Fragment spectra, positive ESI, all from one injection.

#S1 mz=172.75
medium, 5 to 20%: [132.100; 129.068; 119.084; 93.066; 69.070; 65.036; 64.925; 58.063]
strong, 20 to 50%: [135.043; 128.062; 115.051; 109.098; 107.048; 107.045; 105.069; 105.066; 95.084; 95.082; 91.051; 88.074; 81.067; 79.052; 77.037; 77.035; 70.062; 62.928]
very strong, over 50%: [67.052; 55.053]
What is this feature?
Not annotated. It comes off at 803 s.

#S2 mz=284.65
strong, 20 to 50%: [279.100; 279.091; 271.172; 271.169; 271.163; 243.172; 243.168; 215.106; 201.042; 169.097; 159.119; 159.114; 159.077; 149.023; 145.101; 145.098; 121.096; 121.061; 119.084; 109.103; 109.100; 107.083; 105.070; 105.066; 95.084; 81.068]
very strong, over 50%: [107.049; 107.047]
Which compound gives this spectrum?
No annotation. It comes off at 807 s.

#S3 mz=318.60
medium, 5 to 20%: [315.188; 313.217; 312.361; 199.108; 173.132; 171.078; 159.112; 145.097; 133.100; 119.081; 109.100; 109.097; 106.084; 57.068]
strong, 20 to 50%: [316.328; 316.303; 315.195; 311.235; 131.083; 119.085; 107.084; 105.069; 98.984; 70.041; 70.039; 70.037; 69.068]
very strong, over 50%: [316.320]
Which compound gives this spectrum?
Unassigned. It comes off at 809 s.

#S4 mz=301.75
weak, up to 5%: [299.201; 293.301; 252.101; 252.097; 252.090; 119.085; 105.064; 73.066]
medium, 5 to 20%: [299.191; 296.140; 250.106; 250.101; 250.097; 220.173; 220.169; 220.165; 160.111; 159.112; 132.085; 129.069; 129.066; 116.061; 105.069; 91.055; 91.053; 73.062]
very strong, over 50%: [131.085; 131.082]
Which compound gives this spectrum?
No annotation. It comes off at 816 s.

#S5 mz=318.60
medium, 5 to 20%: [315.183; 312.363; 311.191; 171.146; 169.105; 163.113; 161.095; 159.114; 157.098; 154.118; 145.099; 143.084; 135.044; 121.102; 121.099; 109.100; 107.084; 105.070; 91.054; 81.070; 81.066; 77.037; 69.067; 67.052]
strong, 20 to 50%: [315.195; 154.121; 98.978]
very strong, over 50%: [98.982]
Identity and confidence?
Low-mass fragments fit 105.070 C8H9+, 91.054 C7H7+, 81.070 C6H9+. Often a marker: 91.054 (benzyl or tropylium); isomers are possible. It comes off at 838 s.

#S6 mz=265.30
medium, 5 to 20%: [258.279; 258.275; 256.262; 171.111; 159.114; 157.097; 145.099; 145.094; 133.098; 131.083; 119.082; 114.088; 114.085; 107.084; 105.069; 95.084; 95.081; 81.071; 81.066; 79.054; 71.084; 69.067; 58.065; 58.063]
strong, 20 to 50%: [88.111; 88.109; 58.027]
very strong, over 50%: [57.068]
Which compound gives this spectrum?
Low-mass fragments fit 58.065 C3H8N+. It comes off at 846 s.

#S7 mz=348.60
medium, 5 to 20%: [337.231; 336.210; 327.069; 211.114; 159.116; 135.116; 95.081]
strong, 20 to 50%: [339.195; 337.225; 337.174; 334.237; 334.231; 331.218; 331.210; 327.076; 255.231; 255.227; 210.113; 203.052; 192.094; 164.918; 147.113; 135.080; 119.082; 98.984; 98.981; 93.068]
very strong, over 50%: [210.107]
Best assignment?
Low-mass fragments fit 147.113 C6H15N2O2+. It comes off at 847 s.

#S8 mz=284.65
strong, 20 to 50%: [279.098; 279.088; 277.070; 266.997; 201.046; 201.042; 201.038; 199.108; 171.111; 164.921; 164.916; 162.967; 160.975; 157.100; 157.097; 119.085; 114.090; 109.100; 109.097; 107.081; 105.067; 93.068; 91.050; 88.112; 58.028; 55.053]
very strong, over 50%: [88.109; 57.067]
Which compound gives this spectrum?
No confident match or formula. It comes off at 848 s.

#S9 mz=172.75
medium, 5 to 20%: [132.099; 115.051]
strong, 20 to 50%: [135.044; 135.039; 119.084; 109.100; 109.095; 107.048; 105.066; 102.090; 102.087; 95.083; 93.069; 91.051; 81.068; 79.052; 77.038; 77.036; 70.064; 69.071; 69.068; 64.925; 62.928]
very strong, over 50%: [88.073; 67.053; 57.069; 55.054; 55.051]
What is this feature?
Unknown. It comes off at 855 s.

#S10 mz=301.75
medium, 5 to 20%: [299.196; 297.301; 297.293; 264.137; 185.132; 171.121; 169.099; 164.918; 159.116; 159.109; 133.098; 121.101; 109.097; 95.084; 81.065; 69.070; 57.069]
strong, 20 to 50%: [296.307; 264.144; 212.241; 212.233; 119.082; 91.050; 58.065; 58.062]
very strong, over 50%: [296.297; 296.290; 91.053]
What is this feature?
Low-mass fragments fit 69.070 C5H9+, 58.065 C3H8N+, 57.069 C4H9+. It comes off at 861 s.

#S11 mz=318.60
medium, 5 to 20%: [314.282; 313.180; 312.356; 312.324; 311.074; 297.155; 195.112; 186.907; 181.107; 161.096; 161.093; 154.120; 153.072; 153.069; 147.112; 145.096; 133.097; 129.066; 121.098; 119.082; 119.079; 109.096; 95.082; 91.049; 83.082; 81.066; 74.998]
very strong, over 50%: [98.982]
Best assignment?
Not annotated. It comes off at 875 s.

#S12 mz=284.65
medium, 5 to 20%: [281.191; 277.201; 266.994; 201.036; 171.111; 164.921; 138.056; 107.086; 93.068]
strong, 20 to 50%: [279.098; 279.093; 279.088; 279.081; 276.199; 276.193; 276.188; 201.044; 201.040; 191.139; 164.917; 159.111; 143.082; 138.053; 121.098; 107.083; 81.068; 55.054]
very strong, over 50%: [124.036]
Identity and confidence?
No annotation. It comes off at 882 s.

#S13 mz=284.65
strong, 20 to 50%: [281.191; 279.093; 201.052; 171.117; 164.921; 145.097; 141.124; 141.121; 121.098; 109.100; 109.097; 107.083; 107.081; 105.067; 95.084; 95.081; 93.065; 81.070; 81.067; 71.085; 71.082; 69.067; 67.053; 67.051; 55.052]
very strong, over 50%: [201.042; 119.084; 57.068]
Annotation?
Low-mass fragments fit 81.070 C6H9+. It comes off at 919 s.

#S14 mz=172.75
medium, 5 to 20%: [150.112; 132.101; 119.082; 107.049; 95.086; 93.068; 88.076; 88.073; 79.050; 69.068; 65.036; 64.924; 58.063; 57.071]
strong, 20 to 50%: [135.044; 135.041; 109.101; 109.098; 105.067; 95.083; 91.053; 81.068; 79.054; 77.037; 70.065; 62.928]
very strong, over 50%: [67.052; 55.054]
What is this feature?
Unknown. It comes off at 920 s.

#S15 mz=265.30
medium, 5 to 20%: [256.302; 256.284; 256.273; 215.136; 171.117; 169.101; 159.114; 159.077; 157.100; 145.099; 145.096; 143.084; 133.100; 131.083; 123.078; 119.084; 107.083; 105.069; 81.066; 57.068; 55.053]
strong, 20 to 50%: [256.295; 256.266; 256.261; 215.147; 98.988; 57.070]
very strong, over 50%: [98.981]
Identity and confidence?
Unassigned. It comes off at 934 s.

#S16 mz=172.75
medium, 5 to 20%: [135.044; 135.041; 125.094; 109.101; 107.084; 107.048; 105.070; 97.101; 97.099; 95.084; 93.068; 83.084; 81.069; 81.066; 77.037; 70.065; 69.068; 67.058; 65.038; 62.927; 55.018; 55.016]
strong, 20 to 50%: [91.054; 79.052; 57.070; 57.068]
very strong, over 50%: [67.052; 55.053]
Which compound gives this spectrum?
Unassigned. It comes off at 949 s.

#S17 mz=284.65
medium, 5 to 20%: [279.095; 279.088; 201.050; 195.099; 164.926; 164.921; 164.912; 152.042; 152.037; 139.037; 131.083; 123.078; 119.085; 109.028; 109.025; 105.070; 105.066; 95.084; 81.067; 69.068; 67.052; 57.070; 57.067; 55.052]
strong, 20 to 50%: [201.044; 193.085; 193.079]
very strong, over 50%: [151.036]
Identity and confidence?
Low-mass fragments fit 57.070 C4H9+. It comes off at 973 s.

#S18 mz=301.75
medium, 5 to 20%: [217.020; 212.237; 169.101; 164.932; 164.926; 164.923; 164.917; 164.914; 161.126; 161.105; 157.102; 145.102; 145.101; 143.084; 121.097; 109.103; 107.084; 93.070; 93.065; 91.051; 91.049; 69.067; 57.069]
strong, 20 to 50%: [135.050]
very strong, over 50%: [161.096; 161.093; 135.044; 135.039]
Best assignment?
Low-mass fragments fit 93.070 C7H9+. It comes off at 979 s.

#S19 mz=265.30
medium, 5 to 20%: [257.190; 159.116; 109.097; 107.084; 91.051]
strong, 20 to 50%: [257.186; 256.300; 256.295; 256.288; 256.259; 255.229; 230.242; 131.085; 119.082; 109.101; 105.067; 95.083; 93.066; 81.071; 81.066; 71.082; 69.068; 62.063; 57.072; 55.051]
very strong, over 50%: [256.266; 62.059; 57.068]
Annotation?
Unassigned. It comes off at 984 s.

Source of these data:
Species named by the depositors: Water
Method: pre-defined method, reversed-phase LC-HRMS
Material: river water passive sampler extract
Tags: Network
